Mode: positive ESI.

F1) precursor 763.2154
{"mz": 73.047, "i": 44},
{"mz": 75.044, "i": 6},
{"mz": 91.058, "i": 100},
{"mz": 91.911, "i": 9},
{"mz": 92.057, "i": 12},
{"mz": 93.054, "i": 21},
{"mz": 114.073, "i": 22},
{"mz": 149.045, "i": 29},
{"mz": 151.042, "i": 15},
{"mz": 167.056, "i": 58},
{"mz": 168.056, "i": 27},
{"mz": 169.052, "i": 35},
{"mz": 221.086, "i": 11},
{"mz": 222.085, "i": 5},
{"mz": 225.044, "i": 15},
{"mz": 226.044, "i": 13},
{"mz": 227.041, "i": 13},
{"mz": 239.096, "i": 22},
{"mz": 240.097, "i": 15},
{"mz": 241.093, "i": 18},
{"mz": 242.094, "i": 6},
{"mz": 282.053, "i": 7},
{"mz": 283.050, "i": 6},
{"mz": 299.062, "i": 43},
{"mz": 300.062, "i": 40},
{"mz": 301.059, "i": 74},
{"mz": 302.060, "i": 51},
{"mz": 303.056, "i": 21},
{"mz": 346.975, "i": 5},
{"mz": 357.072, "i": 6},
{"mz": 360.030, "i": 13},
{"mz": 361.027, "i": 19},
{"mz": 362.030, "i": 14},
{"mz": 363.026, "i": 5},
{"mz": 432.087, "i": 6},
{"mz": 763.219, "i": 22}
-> Low-mass fragments fit 93.054 C3H9O3+, 75.044 C3H7O2+. RT = 669 s

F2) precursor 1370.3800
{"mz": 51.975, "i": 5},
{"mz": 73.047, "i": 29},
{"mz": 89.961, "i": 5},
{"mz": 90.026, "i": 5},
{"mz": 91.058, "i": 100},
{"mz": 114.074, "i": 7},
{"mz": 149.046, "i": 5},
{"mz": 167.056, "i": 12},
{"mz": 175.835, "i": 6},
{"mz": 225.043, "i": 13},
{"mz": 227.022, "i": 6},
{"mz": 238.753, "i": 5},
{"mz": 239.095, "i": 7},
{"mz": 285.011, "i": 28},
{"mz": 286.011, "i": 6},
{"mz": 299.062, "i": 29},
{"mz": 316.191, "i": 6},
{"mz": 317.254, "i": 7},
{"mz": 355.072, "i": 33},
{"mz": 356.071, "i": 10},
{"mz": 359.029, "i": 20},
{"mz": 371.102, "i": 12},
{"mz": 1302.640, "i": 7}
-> Likely siloxane background ion. RT = 665 s

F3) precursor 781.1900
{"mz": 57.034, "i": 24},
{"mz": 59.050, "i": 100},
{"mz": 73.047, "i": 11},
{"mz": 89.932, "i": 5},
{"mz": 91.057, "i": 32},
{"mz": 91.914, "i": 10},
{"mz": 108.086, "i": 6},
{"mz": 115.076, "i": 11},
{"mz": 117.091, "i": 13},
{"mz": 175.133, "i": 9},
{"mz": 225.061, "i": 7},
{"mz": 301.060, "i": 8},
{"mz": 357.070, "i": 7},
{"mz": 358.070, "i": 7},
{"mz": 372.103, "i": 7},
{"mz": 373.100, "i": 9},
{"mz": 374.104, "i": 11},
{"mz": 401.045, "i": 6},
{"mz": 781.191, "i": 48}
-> Low-mass fragments fit 59.050 C3H7O+, 57.034 C3H5O+. RT = 667 s

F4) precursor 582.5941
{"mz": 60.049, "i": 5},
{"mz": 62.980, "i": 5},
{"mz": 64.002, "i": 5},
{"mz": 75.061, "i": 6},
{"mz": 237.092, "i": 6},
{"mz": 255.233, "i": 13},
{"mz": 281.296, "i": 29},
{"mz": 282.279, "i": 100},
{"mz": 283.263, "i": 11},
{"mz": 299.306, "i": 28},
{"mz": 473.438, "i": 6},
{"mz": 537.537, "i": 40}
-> [M+NH4]+ of C36H72N2O2; a weak lead is N-[2-(hexadecanoylamino)ethyl]octadecanamide, CCCCCCCCCCCCCCCCCC(=O)NCCNC(=O)CCCCCCCCCCCCCCC or something close to it. RT = 709 s.
Assigned peaks: 537.537 = C34H69N2O2+ (loss of C2H7N) | 299.306 = C18H39N2O+ | 283.263 = C18H35O2+ | 282.279 = C18H36NO+ | 281.296 = C18H37N2+ | 255.233 = C16H31O2+
Possible structures for C36H72N2O2 [M+NH4]+ (probability): 0.62 N-[2-(hexadecanoylamino)ethyl]octadecanamide, CCCCCCCCCCCCCCCCCC(=O)NCCNC(=O)CCCCCCCCCCCCCCC | 0.38 not listed

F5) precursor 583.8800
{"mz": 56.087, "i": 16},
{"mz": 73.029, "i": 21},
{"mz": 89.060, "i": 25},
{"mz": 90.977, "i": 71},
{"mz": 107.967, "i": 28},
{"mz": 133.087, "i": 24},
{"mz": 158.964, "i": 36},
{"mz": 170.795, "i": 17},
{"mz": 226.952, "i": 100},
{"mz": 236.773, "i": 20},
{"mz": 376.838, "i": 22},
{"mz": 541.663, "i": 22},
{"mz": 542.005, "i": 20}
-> Likely inorganic or metal-containing ion. A better scan would help confirm this. RT = 762 s

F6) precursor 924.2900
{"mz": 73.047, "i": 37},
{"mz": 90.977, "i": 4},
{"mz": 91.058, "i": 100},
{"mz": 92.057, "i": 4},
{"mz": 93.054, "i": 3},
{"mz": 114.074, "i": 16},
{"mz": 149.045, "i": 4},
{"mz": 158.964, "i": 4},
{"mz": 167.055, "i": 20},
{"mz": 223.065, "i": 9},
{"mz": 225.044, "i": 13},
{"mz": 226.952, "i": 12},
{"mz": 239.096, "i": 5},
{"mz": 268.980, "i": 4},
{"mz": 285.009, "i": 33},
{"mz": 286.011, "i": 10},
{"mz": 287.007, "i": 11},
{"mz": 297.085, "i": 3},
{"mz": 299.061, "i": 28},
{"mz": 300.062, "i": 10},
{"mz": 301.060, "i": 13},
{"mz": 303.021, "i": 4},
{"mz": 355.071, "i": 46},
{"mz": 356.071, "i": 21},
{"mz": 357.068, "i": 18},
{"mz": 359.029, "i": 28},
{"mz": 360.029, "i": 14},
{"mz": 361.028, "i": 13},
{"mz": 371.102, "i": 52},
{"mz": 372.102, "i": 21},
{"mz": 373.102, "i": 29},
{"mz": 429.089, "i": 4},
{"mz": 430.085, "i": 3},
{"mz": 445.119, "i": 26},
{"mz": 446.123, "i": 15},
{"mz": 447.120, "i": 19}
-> Likely siloxane background ion. RT = 731 s

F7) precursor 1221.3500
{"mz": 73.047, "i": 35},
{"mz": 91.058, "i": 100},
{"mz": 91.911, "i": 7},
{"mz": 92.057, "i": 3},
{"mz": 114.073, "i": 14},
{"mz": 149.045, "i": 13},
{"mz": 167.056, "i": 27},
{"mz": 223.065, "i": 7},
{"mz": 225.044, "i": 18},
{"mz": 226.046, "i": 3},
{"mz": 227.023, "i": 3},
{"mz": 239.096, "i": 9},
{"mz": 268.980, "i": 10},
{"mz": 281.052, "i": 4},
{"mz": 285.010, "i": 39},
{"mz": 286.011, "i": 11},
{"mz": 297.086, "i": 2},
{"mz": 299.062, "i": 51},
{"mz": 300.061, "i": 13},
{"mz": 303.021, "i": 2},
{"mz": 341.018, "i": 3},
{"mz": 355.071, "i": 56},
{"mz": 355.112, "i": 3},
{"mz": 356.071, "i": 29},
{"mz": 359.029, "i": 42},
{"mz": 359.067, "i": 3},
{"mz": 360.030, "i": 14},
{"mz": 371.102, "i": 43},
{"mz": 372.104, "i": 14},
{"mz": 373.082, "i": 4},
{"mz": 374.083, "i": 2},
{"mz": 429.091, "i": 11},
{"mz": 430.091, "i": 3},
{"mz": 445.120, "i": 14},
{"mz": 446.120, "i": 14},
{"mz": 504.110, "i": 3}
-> Likely siloxane background ion. RT = 679 s

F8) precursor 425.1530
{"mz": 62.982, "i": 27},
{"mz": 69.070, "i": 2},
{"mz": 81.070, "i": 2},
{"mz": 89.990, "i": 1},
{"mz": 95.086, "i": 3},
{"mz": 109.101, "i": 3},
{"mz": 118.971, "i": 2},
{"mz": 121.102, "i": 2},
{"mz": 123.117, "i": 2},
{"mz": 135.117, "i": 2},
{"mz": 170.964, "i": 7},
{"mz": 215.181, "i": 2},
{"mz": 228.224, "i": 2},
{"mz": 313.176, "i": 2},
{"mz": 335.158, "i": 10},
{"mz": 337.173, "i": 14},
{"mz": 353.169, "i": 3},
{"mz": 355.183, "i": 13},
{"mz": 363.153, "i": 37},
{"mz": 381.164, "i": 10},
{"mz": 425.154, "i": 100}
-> Precursor loses CO2 to 381.164. Low-mass fragments fit 135.117 C10H15+, 123.117 C9H15+, 121.102 C9H13+, 109.101 C8H13+, 95.086 C7H11+, 81.070 C6H9+, 69.070 C5H9+. RT = 617 s

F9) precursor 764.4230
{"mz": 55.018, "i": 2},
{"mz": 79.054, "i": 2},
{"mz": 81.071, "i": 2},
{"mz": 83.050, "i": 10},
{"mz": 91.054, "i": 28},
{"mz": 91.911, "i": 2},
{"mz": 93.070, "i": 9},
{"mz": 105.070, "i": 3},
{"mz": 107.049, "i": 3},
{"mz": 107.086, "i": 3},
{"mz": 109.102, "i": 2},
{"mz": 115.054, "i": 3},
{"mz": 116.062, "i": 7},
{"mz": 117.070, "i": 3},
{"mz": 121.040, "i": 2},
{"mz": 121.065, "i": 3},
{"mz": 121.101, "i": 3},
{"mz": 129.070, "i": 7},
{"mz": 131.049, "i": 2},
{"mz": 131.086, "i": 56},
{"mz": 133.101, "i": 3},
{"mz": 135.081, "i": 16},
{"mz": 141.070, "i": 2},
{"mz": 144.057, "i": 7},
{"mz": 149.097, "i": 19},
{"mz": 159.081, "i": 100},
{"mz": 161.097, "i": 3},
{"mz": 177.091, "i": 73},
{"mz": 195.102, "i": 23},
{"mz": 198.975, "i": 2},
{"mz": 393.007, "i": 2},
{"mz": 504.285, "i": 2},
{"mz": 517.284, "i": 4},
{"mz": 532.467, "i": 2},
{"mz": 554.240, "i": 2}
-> Low-mass fragments fit 131.086 C10H11+, 129.070 C10H9+, 93.070 C7H9+, 91.054 C7H7+. Commonly read as 91.054 (benzyl or tropylium), though other structures fit. RT = 586 s

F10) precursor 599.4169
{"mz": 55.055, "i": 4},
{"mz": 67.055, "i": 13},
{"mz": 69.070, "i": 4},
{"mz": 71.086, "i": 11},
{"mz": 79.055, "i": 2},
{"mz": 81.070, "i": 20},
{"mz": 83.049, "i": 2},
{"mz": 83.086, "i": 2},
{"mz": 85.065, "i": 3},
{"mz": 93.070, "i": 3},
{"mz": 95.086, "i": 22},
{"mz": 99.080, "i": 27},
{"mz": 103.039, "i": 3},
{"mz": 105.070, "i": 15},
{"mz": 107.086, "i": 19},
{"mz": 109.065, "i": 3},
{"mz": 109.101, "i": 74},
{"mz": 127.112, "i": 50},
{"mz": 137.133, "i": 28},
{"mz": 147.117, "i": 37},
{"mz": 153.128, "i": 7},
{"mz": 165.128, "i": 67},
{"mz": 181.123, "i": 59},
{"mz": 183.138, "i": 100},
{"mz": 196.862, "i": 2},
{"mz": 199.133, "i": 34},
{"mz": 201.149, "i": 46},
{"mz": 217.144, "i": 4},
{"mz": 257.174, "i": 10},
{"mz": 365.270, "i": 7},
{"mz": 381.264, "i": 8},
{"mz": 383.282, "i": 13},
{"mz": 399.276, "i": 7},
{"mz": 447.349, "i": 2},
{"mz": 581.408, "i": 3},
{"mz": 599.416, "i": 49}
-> Ion C33H59O9+, likely [M+H]+ of C33H58O9; structure open. RT = 592 s.
Assigned peaks: 599.416 = C33H59O9+ (precursor) | 399.276 = C22H39O6+ | 383.282 = C22H39O5+ | 381.264 = C22H37O5+ | 365.270 = C22H37O4+ | 257.174 = C14H25O4+ | 217.144 = C11H21O4+ | 201.149 = C11H21O3+ | 199.133 = C11H19O3+ | 183.138 = C11H19O2+ | 181.123 = C11H17O2+ | 165.128 = C11H17O+ | 153.128 = C10H17O+ | 147.117 = C11H15+ | 137.133 = C10H17+ | 127.112 = C8H15O+ | 109.101 = C8H13+ | 107.086 = C8H11+ | 105.070 = C8H9+ | 99.080 = C6H11O+ | 95.086 = C7H11+ | 81.070 = C6H9+ | 71.086 = C5H11+ | 67.055 = C5H7+

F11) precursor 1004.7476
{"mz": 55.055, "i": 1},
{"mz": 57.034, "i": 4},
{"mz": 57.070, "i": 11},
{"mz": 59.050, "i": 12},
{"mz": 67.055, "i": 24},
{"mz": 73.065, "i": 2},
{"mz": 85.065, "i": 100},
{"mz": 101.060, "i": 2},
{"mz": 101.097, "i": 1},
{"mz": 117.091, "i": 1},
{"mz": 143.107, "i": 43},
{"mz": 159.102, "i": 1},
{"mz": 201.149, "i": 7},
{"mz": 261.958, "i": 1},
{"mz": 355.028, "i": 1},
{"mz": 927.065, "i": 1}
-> Low-mass fragments fit 67.055 C5H7+, 59.050 C3H7O+, 57.070 C4H9+. RT = 627 s

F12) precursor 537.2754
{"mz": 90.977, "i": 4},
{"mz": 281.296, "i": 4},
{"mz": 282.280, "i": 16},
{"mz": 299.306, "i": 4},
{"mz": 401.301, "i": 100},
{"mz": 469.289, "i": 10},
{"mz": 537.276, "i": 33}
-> Formula candidates: C22H41N4O11+ (score 0.08, explains 91%). RT = 628 s

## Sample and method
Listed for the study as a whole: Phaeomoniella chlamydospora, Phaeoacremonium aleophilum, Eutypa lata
MS platform: Q Exactive
Sample: material: fungal culture extract
Title: Fungal Siderophores
Keywords: Wine, Fungus, Siderophore
MassIVE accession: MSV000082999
